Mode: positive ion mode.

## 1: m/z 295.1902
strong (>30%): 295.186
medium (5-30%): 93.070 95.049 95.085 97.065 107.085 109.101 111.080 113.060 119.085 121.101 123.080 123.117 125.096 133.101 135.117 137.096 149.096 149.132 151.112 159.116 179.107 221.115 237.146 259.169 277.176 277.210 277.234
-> Mass differences fit 2 H2O to 259.169, C6H10O4 to 149.132. Small ions: 159.116 C12H15+, 149.132 C11H17+, 135.117 C10H15+, 133.101 C10H13+, 123.117 C9H15+, 121.101 C9H13+, 119.085 C9H11+, 109.101 C8H13+, 107.085 C8H11+, 95.085 C7H11+, 93.070 C7H9+. Retention time: 5.9 min.

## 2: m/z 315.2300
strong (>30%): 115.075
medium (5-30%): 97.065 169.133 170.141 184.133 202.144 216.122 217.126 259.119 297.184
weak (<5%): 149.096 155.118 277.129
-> Tentative formulas, best first: C21H31O2+, score 0.08. Retention time: 6.0 min.

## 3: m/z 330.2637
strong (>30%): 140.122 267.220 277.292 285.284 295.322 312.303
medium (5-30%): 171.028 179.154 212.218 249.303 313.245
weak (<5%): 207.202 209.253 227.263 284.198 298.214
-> Composition C18H36NO4+; not identified further. This scan alone may not settle the call. Some main peaks are unassigned, so the spectrum may be mixed. Retention time: 6.1 min.

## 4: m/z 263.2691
strong (>30%): 132.138 [C7H18NO+ (loss of C7H17NO)]
medium (5-30%): 123.081 137.096 149.060 203.107
weak (<5%): 121.101 133.101 135.080 217.158 245.020 245.151
-> Tentative composition C14H35N2O2+. Retention time: 6.1 min.

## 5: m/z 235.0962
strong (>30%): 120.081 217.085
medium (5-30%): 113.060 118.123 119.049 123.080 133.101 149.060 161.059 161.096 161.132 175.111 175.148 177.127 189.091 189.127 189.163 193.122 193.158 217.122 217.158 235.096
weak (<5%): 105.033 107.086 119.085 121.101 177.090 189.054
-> Mass differences fit H2O to 217.085, CH2O2 to 189.091. Small ions: 133.101 C10H13+, 118.123 C6H16NO+. Retention time: 6.1 min.

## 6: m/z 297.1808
strong (>30%): 196.096 [C10H14NO3+ (loss of C5H11NO)]
medium (5-30%): 102.089 253.216 279.219
weak (<5%): 195.192 210.200 251.160 261.228
-> Tentative composition C15H25N2O4+. Retention time: 6.1 min.

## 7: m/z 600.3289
strong (>30%): 104.107 [C5H14NO+] 184.073 [C5H15NO4P+]
medium (5-30%): 582.318 [C30H49NO8P+ (loss of H2O)] 600.328 [precursor]
-> Probably PC 22:5;O, C30H50NO9P, as [M+H]+. Retention time: 6.2 min.

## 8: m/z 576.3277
strong (>30%): 104.107 [C5H14NO+] 184.073 [C5H15NO4P+]
medium (5-30%): 558.318 [C28H49NO8P+ (loss of H2O)]
weak (<5%): 576.333 [precursor]
-> Ion C28H51NO9P+, likely [M+H]+ of C28H50NO9P; structure open. Retention time: 6.2 min.

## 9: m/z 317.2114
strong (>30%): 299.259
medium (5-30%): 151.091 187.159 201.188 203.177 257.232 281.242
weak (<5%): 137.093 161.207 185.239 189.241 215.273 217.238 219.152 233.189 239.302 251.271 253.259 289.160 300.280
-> Composition C20H29O3+; not identified further. This scan alone may not settle the call. Some main peaks are unassigned, so the spectrum may be mixed. Retention time: 6.3 min.

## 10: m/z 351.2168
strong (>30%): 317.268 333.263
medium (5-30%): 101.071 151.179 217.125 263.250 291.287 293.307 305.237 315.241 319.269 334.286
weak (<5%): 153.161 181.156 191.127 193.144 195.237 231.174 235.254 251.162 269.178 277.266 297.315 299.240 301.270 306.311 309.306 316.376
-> Composition C20H31O5+; not identified further. This scan alone may not settle the call. Some main peaks are unassigned, so the spectrum may be mixed. Retention time: 6.3 min.

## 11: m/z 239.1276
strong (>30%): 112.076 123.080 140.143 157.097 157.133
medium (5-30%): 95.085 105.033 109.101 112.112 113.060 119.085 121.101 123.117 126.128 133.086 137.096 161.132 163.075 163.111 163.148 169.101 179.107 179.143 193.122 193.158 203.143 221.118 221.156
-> Tentative composition C13H19O4+. This ion alone may not settle the call. Retention time: 6.3 min.

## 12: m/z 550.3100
strong (>30%): 104.107 [C5H14NO+] 184.073 [C5H15NO4P+] 550.312 [precursor]
medium (5-30%): 532.302 [C26H47NO8P+ (loss of H2O)]
-> Tentatively the lipid LPC 18:3;O2 (C26H48NO9P, [M+H]+). Retention time: 6.3 min.

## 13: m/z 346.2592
strong (>30%): 97.101 [C7H13+] 125.096 [C8H13O+] 171.101 [C9H15O3+ (loss of C9H21NO2)] 179.143 [C12H19O+ (loss of C6H17NO4)] 189.112 [C9H17O4+ (loss of C9H19NO)] 277.216
medium (5-30%): 93.070 [C7H9+] 95.086 [C7H11+] 99.080 [C6H11O+] 107.085 [C8H11+] 108.044 [C6H6NO+] 109.101 [C8H13+] 111.081 [C7H11O+] 119.086 [C9H11+] 121.101 [C9H13+] 123.117 [C9H15+] 133.101 [C10H13+] 135.080 [C9H11O+] 135.116 [C10H15+] 143.107 [C8H15O2+] 151.112 [C10H15O+ (loss of C8H21NO4)] 153.090 [C9H13O2+ (loss of C9H23NO3)] 161.132 [C12H17+ (loss of C6H19NO5)] 165.163 [C12H21+ (loss of C6H15NO5)] 189.164 [C14H21+ (loss of C4H15NO5)] 196.005 328.187 328.234
-> Tentative composition C18H36NO5+. Retention time: 6.4 min.

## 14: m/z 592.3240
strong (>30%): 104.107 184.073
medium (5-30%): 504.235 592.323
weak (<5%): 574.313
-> Tentative formulas, best first: C28H51NO10P+, score 0.72; C33H47NNaO7+, score 0.10. If right, neutral C28H50NO10P, [M+H]+. If C28H51NO10P+: assigned ions: 574.313 C28H49NO9P+, 504.235 C23H39NO9P+, 184.073 C5H15NO4P+, 104.107 C5H14NO+. Retention time: 6.4 min.

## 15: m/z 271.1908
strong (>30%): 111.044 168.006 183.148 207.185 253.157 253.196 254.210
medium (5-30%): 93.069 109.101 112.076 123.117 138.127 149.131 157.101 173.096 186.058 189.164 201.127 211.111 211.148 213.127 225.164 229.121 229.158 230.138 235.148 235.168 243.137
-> Small ions: 138.127 C9H16N+, 123.117 C9H15+, 109.101 C8H13+. Retention time: 6.4 min.

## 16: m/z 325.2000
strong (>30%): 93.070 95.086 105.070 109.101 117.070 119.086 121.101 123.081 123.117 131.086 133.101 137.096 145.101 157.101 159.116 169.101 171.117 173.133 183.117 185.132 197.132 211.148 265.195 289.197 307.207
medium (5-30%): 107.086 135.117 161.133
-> Small ions: 173.133 C13H17+, 171.117 C13H15+, 169.101 C13H13+, 161.133 C12H17+, 159.116 C12H15+, 157.101 C12H13+, 145.101 C11H13+, 135.117 C10H15+, 133.101 C10H13+, 131.086 C10H11+, 123.117 C9H15+, 121.101 C9H13+, 119.086 C9H11+, 117.070 C9H9+, 109.101 C8H13+, 107.086 C8H11+, 105.070 C8H9+, 95.086 C7H11+, 93.070 C7H9+. Retention time: 6.5 min.

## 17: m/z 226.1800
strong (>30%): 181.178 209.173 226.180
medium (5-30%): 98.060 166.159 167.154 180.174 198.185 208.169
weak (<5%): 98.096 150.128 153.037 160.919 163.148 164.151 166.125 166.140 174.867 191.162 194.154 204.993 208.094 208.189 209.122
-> Tentative composition C13H24NO2+. Retention time: 6.5 min.

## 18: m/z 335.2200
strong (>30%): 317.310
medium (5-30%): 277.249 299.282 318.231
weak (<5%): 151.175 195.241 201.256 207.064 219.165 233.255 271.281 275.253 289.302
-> Tentative composition C20H31O4+. This scan alone may not settle the call. Some main peaks are unassigned, so the spectrum may be mixed. Retention time: 6.7 min.

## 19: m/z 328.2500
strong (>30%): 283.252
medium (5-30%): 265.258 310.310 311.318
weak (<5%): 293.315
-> Tentative formulas, best first: C18H34NO4+, score 0.10. Retention time: 6.7 min.

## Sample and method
Sample origin: Mus musculus; MERS coronavirus
Mass spectrometer: LTQ Orbitrap Velos
Sample metadata: method: lipidomics LC-MS/MS positive mode, LTQ Orbitrap Velos, HSS T3; material: lung; time: day 4; treatment: icMERS-CoV MA1 infection, 5x10^6 pfu; dose: 5x10^6 pfu; strain: C57BL/6J-hDPP4
Study: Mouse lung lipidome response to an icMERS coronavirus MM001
